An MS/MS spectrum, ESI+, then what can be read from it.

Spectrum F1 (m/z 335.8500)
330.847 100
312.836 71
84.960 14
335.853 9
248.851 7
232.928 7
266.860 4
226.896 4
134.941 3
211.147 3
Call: Reads as inorganic or metal-containing ion. RT 8.5 min.

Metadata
Source given for the study: environmental samples
Instrument: Q Exactive
Preparation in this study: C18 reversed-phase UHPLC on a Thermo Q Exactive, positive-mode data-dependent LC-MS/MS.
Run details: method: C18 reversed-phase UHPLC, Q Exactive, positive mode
Study: EMP 500 Metabolomics
